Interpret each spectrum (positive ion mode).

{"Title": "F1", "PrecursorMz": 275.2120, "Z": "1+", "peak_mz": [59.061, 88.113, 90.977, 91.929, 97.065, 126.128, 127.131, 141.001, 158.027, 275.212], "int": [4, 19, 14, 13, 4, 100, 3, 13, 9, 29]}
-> [M+H]+ of C17H26N2O; a weak lead is Ropivacaine, CCCN1CCCCC1C(=O)Nc1c(C)cccc1C or something close to it. RT 5.1 min.
Chance of each structure for C17H26N2O [M+H]+: 0.36 Ropivacaine, CCCN1CCCCC1C(=O)Nc1c(C)cccc1C | 0.64 something else
Assigned peaks: 59.061: C2H7N2+ | 88.113: C5H14N+ | 126.128: C8H16N+ | 275.212: C17H27N2O+ precursor

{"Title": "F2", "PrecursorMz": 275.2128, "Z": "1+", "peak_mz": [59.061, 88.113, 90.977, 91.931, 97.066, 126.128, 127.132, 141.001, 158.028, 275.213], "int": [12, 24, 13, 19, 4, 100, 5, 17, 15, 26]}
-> [M+H]+ of C17H26N2O; a weak lead is Ropivacaine, CCCN1CCCCC1C(=O)Nc1c(C)cccc1C or something close to it. RT 6.0 min.
Chance of each structure for C17H26N2O [M+H]+: 0.36 Ropivacaine, CCCN1CCCCC1C(=O)Nc1c(C)cccc1C | 0.64 something else
Assigned peaks: 59.061: C2H7N2+ | 88.113: C5H14N+ | 97.066: C6H9O+ | 126.128: C8H16N+ | 275.213: C17H27N2O+ precursor

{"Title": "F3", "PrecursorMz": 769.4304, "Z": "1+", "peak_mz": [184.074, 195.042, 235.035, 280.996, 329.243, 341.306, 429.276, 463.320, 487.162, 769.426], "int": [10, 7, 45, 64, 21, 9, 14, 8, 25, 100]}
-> Formula: undetermined. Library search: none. RT 6.7 min.

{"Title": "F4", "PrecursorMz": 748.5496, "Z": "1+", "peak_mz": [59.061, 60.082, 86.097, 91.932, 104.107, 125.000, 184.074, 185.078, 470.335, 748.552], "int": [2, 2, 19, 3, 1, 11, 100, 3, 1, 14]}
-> Probably PC 32:1;O, C40H78NO9P, as [M+H]+. RT 10.3 min.
Assigned peaks: 86.097: C5H12N+ | 125.000: C2H6O4P+ | 748.552: C40H79NO9P+ precursor

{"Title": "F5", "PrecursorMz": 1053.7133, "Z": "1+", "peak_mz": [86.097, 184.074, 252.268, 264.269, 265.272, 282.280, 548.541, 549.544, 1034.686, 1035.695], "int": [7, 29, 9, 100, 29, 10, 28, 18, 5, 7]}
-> Tentative composition C54H102NO18+. The selected precursor is its M+1 isotope peak. RT 12.7 min.

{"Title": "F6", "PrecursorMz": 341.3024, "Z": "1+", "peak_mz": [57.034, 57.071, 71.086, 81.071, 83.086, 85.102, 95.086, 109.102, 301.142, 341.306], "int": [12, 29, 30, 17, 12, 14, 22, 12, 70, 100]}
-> Tentative composition C21H41O3+. RT 12.8 min.
Assigned peaks: 57.034: C3H5O+ | 57.071: C4H9+ | 71.086: C5H11+ | 81.071: C6H9+ | 83.086: C6H11+ | 85.102: C6H13+ | 95.086: C7H11+ | 109.102: C8H13+ | 341.306: C21H41O3+ precursor

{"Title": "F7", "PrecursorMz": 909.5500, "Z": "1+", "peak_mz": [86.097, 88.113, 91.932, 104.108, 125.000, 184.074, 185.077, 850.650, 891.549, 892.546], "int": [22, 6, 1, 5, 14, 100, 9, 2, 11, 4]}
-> Mass differences fit H2O to 891.549. Small ions: 104.108 C5H14NO+, 88.113 C5H14N+, 86.097 C5H12N+. Formula: undetermined. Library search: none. RT 13.5 min.

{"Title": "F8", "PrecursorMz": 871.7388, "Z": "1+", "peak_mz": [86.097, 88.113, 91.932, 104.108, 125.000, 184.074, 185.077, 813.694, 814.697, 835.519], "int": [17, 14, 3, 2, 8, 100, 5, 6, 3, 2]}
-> Small ions: 88.113 C5H14N+, 86.097 C5H12N+. Formula: undetermined. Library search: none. RT 14.3 min.

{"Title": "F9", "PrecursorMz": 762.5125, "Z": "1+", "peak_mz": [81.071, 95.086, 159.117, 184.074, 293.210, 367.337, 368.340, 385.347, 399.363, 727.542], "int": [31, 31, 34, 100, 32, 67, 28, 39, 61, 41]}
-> Small ions: 95.086 C7H11+, 81.071 C6H9+. Formula: undetermined. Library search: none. RT 15.0 min.

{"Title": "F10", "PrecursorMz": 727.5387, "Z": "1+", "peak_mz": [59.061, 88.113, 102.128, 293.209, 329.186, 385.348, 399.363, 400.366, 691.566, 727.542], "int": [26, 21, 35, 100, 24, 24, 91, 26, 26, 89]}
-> Mass differences fit HCl to 691.566. Small ions: 102.128 C6H16N+, 88.113 C5H14N+, 59.061 C2H7N2+. Formula: undetermined. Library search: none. RT 15.0 min.

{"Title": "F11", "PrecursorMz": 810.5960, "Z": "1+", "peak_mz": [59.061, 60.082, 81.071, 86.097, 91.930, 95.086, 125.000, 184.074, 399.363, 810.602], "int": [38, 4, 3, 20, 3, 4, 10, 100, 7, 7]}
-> C46H85NO8P+; most likely C46H84NO8P as [M+H]+. No structure assigned. Class: Glycerophospholipids. RT 15.4 min.
Assigned peaks: 86.097: C5H12N+ | 125.000: C2H6O4P+ | 399.363: C28H47O+ | 810.602: C46H85NO8P+ precursor

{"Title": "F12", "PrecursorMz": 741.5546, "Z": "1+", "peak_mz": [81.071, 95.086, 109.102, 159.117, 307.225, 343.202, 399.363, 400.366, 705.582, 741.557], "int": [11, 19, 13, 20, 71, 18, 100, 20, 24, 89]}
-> Mass differences fit HCl to 705.582. Small ions: 109.102 C8H13+, 95.086 C7H11+, 81.071 C6H9+. Formula: undetermined. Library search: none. RT 15.9 min.

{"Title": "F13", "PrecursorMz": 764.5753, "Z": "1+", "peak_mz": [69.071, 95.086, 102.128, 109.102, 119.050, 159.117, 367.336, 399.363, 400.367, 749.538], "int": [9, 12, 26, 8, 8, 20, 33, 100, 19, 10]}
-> Small ions: 109.102 C8H13+, 102.128 C6H16N+, 95.086 C7H11+, 69.071 C5H9+. Formula: undetermined. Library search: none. RT 16.4 min.

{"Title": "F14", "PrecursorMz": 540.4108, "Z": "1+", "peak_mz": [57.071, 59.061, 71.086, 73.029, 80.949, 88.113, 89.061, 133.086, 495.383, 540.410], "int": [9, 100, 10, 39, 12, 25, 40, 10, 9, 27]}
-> Small ions: 89.061 C4H9O2+, 88.113 C5H14N+, 73.029 C3H5O2+, 71.086 C5H11+, 59.061 C2H7N2+, 57.071 C4H9+. Possible markers: 89.061 (polyethylene glycol unit). Formula: undetermined. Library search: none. RT 18.6 min.

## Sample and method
Species: Homo sapiens
Acquired on: Q-Exactive
Preparation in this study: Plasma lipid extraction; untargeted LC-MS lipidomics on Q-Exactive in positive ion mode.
Material: plasma
Clinical group: early-stage lung cancer
Method: positive mode LC-MS, Q-Exactive
Study: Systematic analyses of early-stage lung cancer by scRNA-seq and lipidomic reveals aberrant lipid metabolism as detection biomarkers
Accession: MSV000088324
